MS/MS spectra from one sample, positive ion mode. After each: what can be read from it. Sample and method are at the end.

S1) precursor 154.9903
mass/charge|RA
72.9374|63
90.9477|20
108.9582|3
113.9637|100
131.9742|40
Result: Likely inorganic or metal-containing ion. (p = 0.80). Eluted at 0.1 min.

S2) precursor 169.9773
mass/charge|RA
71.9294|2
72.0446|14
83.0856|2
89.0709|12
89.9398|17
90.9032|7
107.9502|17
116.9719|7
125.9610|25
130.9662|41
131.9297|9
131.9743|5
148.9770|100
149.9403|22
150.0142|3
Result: Likely inorganic or metal-containing ion. (p = 0.80). Eluted at 0.1 min.

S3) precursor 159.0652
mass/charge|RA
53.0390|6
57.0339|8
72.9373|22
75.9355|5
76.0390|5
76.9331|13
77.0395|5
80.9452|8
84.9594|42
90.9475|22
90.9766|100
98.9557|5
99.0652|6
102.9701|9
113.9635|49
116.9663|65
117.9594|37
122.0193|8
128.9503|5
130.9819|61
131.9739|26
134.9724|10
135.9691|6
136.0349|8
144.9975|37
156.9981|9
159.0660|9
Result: Likely inorganic or metal-containing ion. (p = 0.80). Eluted at 0.3 min.

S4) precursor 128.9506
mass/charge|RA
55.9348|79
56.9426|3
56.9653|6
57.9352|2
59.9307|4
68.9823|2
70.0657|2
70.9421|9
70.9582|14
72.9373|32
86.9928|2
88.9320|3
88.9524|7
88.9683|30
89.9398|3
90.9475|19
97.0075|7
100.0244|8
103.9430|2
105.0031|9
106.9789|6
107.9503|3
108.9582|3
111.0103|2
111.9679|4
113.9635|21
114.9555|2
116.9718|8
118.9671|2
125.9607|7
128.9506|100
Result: Likely inorganic or metal-containing ion. (p = 0.80). Eluted at 0.3 min.

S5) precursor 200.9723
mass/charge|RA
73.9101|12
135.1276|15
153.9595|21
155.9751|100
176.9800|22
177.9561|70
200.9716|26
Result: Likely inorganic or metal-containing ion. (p = 0.80). Eluted at 0.1 min.

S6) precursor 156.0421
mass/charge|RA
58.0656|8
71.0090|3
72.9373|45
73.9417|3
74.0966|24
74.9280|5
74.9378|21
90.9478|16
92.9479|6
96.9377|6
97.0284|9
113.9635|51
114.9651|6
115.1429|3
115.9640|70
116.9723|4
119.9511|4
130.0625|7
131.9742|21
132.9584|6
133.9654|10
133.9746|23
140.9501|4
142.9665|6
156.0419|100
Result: Likely inorganic or metal-containing ion. (p = 0.80). Eluted at 0.3 min.

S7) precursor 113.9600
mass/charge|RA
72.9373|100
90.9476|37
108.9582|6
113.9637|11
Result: Likely inorganic or metal-containing ion. (p = 0.80). Eluted at 0.2 min.

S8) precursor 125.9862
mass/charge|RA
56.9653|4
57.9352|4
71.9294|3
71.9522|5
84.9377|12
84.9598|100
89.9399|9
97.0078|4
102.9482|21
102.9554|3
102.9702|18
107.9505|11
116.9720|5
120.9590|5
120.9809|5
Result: Likely inorganic or metal-containing ion. (p = 0.80). Eluted at 0.1 min.

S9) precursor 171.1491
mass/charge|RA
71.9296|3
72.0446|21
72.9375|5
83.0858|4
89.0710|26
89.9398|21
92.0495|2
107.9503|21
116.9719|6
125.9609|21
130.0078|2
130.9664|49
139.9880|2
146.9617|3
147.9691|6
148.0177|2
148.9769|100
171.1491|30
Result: Ion formula probably C9H19N2O+. Much of the strong signal is not assigned to this ion. Eluted at 0.1 min.

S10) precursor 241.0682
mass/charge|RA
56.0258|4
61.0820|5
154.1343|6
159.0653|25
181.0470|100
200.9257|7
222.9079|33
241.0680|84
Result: Tentatively triacetin, CC(=O)OCC(COC(C)=O)OC(C)=O (C9H14O6, [M+Na]+). (p = 0.63). Eluted at 0.3 min.
Possible structures for C9H14O6 [M+Na]+ (probability): 0.63 triacetin, CC(=O)OCC(COC(C)=O)OC(C)=O | 0.04 dimethyl 3-acetyloxypentanedioate, COC(=O)CC(CC(=O)OC)OC(C)=O | 0.33 none of these
Annotated peaks: 159.0653 C7H11O4+ (loss of C2H3NaO2) | 181.0470 C7H10NaO4+ (loss of C2H4O2) | 241.0680 precursor

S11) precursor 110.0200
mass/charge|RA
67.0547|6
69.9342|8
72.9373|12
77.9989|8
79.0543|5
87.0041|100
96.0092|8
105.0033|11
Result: Reads as magnesium adduct ion (MgC2H4N3O+). A better scan would help confirm this. (p = 0.90). Eluted at 0.2 min.

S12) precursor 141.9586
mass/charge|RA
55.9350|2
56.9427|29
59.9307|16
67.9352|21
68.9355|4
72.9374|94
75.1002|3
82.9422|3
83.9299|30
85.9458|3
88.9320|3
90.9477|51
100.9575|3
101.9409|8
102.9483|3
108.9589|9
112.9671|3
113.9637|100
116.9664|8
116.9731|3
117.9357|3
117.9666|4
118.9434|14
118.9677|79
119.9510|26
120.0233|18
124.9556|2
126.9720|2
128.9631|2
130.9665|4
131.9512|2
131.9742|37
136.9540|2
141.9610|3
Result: Likely inorganic or metal-containing ion. (p = 0.80). Eluted at 0.1 min.

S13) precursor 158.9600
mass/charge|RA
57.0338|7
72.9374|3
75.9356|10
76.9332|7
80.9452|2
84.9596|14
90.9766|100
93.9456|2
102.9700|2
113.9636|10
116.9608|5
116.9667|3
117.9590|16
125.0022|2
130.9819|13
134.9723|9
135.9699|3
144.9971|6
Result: Likely inorganic or metal-containing ion. (p = 0.80). Eluted at 0.3 min.

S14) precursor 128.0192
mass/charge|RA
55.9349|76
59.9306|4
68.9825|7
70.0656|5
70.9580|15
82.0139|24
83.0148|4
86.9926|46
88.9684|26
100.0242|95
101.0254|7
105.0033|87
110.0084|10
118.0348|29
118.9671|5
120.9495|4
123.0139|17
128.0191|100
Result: Reads as magnesium adduct ion (MgC3H6NO3+). (p = 0.73). Eluted at 0.2 min.

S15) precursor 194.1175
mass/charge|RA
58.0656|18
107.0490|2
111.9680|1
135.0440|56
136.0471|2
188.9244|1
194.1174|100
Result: Tentatively (4-carboxyphenyl)methyl-trimethylazanium, C[N+](C)(C)Cc1ccc(C(=O)O)cc1 (C11H16NO2, [M]+). (p = 0.58). Eluted at 0.1 min.
Possible structures for C11H16NO2 [M]+ (probability): 0.58 (4-carboxyphenyl)methyl-trimethylazanium, C[N+](C)(C)Cc1ccc(C(=O)O)cc1 | 0.06 (3-carboxyphenyl)methyl-trimethylazanium, C[N+](C)(C)Cc1cccc(C(=O)O)c1 | 0.36 none of these
Annotated peaks: 58.0656 C3H8N+ | 135.0440 C8H7O2+ (loss of C3H9N) | 194.1174 precursor

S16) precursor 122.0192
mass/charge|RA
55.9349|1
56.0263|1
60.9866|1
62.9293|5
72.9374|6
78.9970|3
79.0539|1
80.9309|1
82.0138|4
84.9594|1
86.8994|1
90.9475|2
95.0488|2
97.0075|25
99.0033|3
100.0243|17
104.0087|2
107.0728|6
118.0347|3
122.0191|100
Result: Reads as magnesium adduct ion (MgC3H7O2Na+). (p = 0.72). Eluted at 0.3 min.

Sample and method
Organism or sample type: Rattus
Instrument: Q Exactive
Preparation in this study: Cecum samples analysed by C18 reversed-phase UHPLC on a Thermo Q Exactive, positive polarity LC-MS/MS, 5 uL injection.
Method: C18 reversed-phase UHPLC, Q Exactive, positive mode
Material: standard mix
Run type: standard
Title: SEED - Rat Cecum
Keywords: SEED, CMI, rat, cecum
Accession: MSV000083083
